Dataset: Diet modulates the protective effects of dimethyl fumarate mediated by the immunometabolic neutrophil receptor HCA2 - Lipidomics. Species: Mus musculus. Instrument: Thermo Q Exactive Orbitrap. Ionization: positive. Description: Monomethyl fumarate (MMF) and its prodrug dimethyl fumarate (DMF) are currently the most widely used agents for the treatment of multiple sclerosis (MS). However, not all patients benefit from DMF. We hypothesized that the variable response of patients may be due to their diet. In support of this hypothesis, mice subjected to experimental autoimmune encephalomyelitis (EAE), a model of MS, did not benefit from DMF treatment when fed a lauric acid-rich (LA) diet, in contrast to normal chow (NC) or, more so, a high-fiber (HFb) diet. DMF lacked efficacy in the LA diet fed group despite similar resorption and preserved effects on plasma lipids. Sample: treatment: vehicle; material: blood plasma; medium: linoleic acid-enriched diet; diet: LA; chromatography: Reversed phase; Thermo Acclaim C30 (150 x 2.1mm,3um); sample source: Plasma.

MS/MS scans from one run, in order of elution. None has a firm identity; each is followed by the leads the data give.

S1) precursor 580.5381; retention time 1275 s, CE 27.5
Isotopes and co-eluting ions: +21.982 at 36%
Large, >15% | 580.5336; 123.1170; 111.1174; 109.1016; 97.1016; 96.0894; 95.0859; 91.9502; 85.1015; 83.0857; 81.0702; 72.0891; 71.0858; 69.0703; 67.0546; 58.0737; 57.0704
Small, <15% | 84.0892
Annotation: Tentative composition C37H71O4+.

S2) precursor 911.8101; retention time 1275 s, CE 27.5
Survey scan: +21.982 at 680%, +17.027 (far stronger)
Large, >15% | 911.8063 [precursor]; 577.5207 [C37H69O4+]; 317.2851 [C22H37O+]; 313.2743 [C19H37O3+]; 289.2529 [C20H33O+]; 135.1172 [C10H15+]; 123.1177 [C9H15+]; 121.1013 [C9H13+]; 109.1022 [C8H13+]; 97.1019 [C7H13+]; 95.0858 [C7H11+]; 91.9522; 85.1018 [C6H13+]; 83.0857 [C6H11+]; 81.0701 [C6H9+]; 71.0860 [C5H11+]; 69.0704 [C5H9+]; 67.0548 [C5H7+]
Annotation: Composition C59H107O6+; not identified further. Another ion of the same compound would help confirm this. Confidence 0.91.

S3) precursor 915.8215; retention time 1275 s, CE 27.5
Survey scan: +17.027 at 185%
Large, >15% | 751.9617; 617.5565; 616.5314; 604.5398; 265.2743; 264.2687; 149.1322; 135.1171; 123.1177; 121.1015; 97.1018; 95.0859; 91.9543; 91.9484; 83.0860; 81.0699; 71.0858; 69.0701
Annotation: Tentative composition C58H108NO6+. What was isolated is the M+1 isotope of that ion. Confidence 0.89.

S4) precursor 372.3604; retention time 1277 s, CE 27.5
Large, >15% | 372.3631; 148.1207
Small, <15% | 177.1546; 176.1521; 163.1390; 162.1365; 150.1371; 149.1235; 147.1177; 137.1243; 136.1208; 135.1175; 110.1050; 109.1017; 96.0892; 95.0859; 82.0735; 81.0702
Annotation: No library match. No formula scored well. Small ions: 147.1177 C11H15+, 135.1175 C10H15+, 109.1017 C8H13+, 95.0859 C7H11+, 81.0702 C6H9+.

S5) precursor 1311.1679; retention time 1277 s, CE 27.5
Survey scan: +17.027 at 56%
Large, >15% | 370.3567; 369.3521 [C27H45+]; 147.1176 [C11H15+]; 135.1174 [C10H15+]
Small, <15% | 243.2121 [C18H27+]; 229.1965 [C17H25+]; 215.1795 [C16H23+]; 203.1795 [C15H23+]; 175.1486 [C13H19+]; 161.1329 [C12H17+]; 154.8100; 154.0900; 149.1328 [C11H17+]; 123.1172 [C9H15+]; 95.0861 [C7H11+]; 91.9531
Annotation: Probably CE 18:3, C45H74O2, as [2M+NH4]+. Another ion of the same compound would help confirm this. Confidence 0.84.

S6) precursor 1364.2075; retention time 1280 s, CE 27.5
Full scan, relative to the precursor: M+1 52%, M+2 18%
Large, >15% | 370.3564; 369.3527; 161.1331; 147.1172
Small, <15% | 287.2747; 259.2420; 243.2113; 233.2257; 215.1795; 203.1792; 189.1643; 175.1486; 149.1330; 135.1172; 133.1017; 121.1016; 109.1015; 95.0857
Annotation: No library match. No formula scored well. Small ions: 161.1331 C12H17+, 149.1330 C11H17+, 147.1172 C11H15+, 135.1172 C10H15+, 121.1016 C9H13+, 109.1015 C8H13+, 95.0857 C7H11+.

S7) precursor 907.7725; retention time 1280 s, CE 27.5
Large, >15% | 907.7755 [precursor]; 634.5778; 633.5748; 608.5628; 607.5596; 606.5541; 580.5306; 579.5279; 578.5236; 121.1017 [C9H13+]; 109.1016 [C8H13+]; 97.1016 [C7H13+]; 95.0859 [C7H11+]; 83.0858 [C6H11+]; 81.0702 [C6H9+]; 71.0858 [C5H11+]; 69.0702 [C5H9+]; 67.0546 [C5H7+]
Annotation: Tentative composition C57H104NaO6+. A better scan would help confirm this. Confidence 0.72. The spectrum may be mixed.

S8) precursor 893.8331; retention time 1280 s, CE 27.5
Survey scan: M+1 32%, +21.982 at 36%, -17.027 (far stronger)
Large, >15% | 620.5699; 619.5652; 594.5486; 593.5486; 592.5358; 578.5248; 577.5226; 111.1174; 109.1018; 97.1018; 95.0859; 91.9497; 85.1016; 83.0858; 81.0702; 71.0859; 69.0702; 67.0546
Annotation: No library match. No formula scored well. Small ions: 111.1174 C8H15+, 109.1018 C8H13+, 97.1018 C7H13+, 95.0859 C7H11+, 85.1016 C6H13+, 83.0858 C6H11+, 81.0702 C6H9+, 71.0859 C5H11+, 69.0702 C5H9+, 67.0546 C5H7+.

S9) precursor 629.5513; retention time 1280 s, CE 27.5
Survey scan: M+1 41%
Large, >15% | 629.5519 [precursor]; 341.3056 [C21H41O3+]; 339.2903 [C21H39O3+]; 135.1171 [C10H15+]; 123.1173 [C9H15+]; 121.1020 [C9H13+]; 109.1015 [C8H13+]; 107.0859 [C8H11+]; 97.1017 [C7H13+]; 95.0860 [C7H11+]; 93.0704 [C7H9+]; 91.9507; 83.0858 [C6H11+]; 81.0702 [C6H9+]; 71.0858 [C5H11+]; 69.0702 [C5H9+]; 67.0546 [C5H7+]; 57.0704 [C4H9+]
Annotation: Tentative composition C41H73O4+.

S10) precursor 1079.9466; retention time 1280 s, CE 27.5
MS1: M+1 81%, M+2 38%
Large, >15% | 184.0739 [C5H15NO4P+]
Small, <15% | 929.1973; 900.3633; 877.6003; 274.2687; 235.2076; 125.0003; 123.0779; 91.9557; 91.9495; 86.0968 [C5H12N+]
Annotation: Tentative composition C65H128N2O7P+. Confidence 0.71.

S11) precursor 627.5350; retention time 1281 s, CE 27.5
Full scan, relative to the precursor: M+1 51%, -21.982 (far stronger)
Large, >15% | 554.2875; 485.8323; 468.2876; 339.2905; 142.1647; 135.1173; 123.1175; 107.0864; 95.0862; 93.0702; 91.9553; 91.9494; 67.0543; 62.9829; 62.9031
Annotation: Tentative composition C41H71O4+. A better scan would help confirm this. Some main peaks are unassigned, so the spectrum may be mixed.

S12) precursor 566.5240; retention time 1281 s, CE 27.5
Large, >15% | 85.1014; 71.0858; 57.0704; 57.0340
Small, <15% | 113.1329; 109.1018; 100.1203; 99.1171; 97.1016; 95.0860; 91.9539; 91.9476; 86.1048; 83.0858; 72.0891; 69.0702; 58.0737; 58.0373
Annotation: Tentative composition C36H69O4+. The spectrum may be mixed.

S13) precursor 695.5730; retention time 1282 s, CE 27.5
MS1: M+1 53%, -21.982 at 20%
Large, >15% | 695.5760 [precursor]; 327.2303
Small, <15% | 572.6862; 477.3001; 375.9110; 369.3523; 351.0358; 347.0753; 197.0008; 161.1328 [C12H17+]; 156.8116; 149.1335; 147.1175 [C11H15+]; 120.9018; 108.0899; 91.9542; 91.9495
Annotation: Tentatively the lipid CE 20:4 (C47H76O2, [M+Na]+). Confidence 0.60.

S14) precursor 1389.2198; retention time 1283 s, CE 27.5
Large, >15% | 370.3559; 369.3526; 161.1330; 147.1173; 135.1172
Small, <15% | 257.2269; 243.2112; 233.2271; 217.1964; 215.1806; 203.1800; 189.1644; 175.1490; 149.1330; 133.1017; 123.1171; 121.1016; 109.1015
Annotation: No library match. No formula scored well. Small ions: 161.1330 C12H17+, 149.1330 C11H17+, 147.1173 C11H15+, 135.1172 C10H15+, 123.1171 C9H15+, 109.1015 C8H13+.

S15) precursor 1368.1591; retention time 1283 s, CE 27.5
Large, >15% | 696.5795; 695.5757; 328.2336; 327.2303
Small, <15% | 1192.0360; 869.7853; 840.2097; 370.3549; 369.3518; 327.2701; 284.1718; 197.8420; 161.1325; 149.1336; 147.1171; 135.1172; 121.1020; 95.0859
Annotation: Tentative composition C94H152NaO4+. Another ion of the same compound would help confirm this. Some main peaks are unassigned, so the spectrum may be mixed.
